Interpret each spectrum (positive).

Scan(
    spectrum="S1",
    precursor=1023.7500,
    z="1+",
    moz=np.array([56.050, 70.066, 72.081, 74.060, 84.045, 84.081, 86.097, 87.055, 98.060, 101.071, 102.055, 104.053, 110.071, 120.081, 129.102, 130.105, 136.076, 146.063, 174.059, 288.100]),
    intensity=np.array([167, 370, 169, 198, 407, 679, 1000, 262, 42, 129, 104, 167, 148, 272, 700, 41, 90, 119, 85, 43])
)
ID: Fragments with one fitting formula: 136.076 C8H10NO+, 129.102 C6H13N2O+, 120.081 C8H10N+, 110.071 C5H8N3+, 102.055 C4H8NO2+, 101.071 C4H9N2O+, 87.055 C3H7N2O+, 86.097 C5H12N+, 84.081 C5H10N+, 84.045 C4H6NO+, 74.060 C3H8NO+, 72.081 C4H10N+, 70.066 C4H8N+, 56.050 C3H6N+. Possible markers: 120.081 (phenylalanine immonium), 86.097 (leucine or isoleucine immonium), 84.081 (lysine or pipecolate immonium). tR 238 s.

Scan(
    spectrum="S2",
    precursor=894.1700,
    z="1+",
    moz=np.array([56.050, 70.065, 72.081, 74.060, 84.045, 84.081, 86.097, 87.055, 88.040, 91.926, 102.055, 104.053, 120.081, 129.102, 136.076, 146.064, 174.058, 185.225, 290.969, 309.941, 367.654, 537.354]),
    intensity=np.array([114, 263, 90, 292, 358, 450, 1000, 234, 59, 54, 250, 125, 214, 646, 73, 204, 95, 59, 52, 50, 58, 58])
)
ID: Fragments with one fitting formula: 136.076 C8H10NO+, 129.102 C6H13N2O+, 120.081 C8H10N+, 102.055 C4H8NO2+, 88.040 C3H6NO2+, 87.055 C3H7N2O+, 86.097 C5H12N+, 84.081 C5H10N+, 84.045 C4H6NO+, 74.060 C3H8NO+, 72.081 C4H10N+, 70.065 C4H8N+, 56.050 C3H6N+. Possible markers: 120.081 (phenylalanine immonium), 86.097 (leucine or isoleucine immonium), 84.081 (lysine or pipecolate immonium). tR 723 s.

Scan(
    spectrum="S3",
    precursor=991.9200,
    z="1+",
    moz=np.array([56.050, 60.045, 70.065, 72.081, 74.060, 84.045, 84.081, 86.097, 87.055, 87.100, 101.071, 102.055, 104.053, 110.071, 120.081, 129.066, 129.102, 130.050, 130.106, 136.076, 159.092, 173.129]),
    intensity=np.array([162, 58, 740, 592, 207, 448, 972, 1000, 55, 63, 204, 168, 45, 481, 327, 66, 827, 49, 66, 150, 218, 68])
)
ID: Fragments with one fitting formula: 173.129 C8H17N2O2+, 159.092 C10H11N2+, 136.076 C8H10NO+, 129.102 C6H13N2O+, 129.066 C5H9N2O2+, 120.081 C8H10N+, 110.071 C5H8N3+, 102.055 C4H8NO2+, 101.071 C4H9N2O+, 87.055 C3H7N2O+, 86.097 C5H12N+, 84.081 C5H10N+, 84.045 C4H6NO+, 74.060 C3H8NO+, 72.081 C4H10N+, 70.065 C4H8N+, 60.045 C2H6NO+, 56.050 C3H6N+. Possible markers: 159.092 (tryptophan immonium), 120.081 (phenylalanine immonium), 110.071 (histidine immonium). tR 266 s.

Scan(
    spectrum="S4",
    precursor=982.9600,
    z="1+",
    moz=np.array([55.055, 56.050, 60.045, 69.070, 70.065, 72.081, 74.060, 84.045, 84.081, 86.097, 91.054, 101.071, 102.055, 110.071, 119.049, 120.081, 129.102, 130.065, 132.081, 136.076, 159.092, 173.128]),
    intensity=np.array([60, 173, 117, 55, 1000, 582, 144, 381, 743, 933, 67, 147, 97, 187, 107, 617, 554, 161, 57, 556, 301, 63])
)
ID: Fragments with one fitting formula: 159.092 C10H11N2+, 136.076 C8H10NO+, 132.081 C9H10N+, 130.065 C9H8N+, 129.102 C6H13N2O+, 120.081 C8H10N+, 110.071 C5H8N3+, 102.055 C4H8NO2+, 101.071 C4H9N2O+, 91.054 C7H7+, 86.097 C5H12N+, 84.081 C5H10N+, 84.045 C4H6NO+, 74.060 C3H8NO+, 72.081 C4H10N+, 70.065 C4H8N+, 69.070 C5H9+, 60.045 C2H6NO+, 56.050 C3H6N+, 55.055 C4H7+. Possible markers: 159.092 (tryptophan immonium), 136.076 (tyrosine immonium), 130.065 (indole methylene). tR 287 s.

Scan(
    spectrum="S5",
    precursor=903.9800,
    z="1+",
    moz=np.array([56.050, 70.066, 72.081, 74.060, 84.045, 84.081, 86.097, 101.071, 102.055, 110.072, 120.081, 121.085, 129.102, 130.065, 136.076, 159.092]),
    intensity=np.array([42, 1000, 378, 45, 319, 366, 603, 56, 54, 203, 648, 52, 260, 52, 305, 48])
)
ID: Fragments with one fitting formula: 136.076 C8H10NO+, 130.065 C9H8N+, 129.102 C6H13N2O+, 120.081 C8H10N+, 110.072 C5H8N3+, 102.055 C4H8NO2+, 101.071 C4H9N2O+, 86.097 C5H12N+, 84.081 C5H10N+, 84.045 C4H6NO+, 72.081 C4H10N+, 70.066 C4H8N+. Possible markers: 136.076 (tyrosine immonium), 120.081 (phenylalanine immonium), 110.072 (histidine immonium). tR 311 s.

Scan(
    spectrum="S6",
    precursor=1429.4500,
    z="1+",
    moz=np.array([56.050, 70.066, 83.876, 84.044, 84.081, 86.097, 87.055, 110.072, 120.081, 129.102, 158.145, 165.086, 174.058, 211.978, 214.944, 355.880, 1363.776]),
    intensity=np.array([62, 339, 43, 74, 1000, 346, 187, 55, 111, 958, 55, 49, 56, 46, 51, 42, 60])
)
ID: Fragments with one fitting formula: 129.102 C6H13N2O+, 120.081 C8H10N+, 87.055 C3H7N2O+, 86.097 C5H12N+, 84.081 C5H10N+, 84.044 C4H6NO+, 70.066 C4H8N+, 56.050 C3H6N+. Possible markers: 86.097 (leucine or isoleucine immonium), 84.081 (lysine or pipecolate immonium), 70.066 (proline immonium). tR 264 s.

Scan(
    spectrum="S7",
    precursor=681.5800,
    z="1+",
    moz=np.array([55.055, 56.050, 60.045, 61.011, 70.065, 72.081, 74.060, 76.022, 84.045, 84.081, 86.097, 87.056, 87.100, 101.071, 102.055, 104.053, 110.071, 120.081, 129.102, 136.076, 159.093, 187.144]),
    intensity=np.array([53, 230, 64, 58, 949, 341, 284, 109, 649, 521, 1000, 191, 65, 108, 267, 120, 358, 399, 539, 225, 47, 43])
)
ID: Fragments with one fitting formula: 136.076 C8H10NO+, 129.102 C6H13N2O+, 120.081 C8H10N+, 110.071 C5H8N3+, 102.055 C4H8NO2+, 101.071 C4H9N2O+, 87.056 C3H7N2O+, 86.097 C5H12N+, 84.081 C5H10N+, 84.045 C4H6NO+, 74.060 C3H8NO+, 72.081 C4H10N+, 70.065 C4H8N+, 60.045 C2H6NO+, 56.050 C3H6N+, 55.055 C4H7+. Possible markers: 136.076 (tyrosine immonium), 120.081 (phenylalanine immonium), 110.071 (histidine immonium). tR 267 s.

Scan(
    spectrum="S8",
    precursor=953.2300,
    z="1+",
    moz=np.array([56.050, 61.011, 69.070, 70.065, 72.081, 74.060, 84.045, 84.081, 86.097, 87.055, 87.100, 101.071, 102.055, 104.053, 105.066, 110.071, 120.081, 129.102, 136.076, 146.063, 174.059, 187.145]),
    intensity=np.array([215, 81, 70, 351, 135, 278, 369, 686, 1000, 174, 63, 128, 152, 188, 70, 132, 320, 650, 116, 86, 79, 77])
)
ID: Fragments with one fitting formula: 136.076 C8H10NO+, 129.102 C6H13N2O+, 120.081 C8H10N+, 110.071 C5H8N3+, 105.066 C3H9N2O2+, 102.055 C4H8NO2+, 101.071 C4H9N2O+, 87.055 C3H7N2O+, 86.097 C5H12N+, 84.081 C5H10N+, 84.045 C4H6NO+, 74.060 C3H8NO+, 72.081 C4H10N+, 70.065 C4H8N+, 69.070 C5H9+, 56.050 C3H6N+. Possible markers: 120.081 (phenylalanine immonium), 86.097 (leucine or isoleucine immonium), 84.081 (lysine or pipecolate immonium). tR 276 s.

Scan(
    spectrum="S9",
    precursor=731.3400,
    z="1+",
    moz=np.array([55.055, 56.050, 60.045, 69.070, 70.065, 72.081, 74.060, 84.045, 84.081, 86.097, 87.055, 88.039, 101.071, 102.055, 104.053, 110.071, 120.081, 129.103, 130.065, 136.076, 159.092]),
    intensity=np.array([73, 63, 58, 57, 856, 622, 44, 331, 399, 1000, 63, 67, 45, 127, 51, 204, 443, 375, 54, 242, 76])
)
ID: Candidate ion formulas, none certain: C38H47N6O9+ (score 0.13, explains 97%). Fragments with one fitting formula: 159.092 C10H11N2+, 136.076 C8H10NO+, 130.065 C9H8N+, 129.103 C6H13N2O+, 120.081 C8H10N+, 110.071 C5H8N3+, 102.055 C4H8NO2+, 88.039 C3H6NO2+, 87.055 C3H7N2O+, 86.097 C5H12N+, 84.081 C5H10N+, 84.045 C4H6NO+, 72.081 C4H10N+, 70.065 C4H8N+, 69.070 C5H9+, 60.045 C2H6NO+, 56.050 C3H6N+, 55.055 C4H7+. Possible markers: 136.076 (tyrosine immonium), 120.081 (phenylalanine immonium), 110.071 (histidine immonium). tR 280 s.

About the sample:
Organism: Mus musculus
MS platform: Q Exactive
Extract: methanol-water (1:1)
Method: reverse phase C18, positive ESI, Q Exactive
Dataset: ABX 3D Mouse Plates 1-16
Tags: 3DMouse
Repository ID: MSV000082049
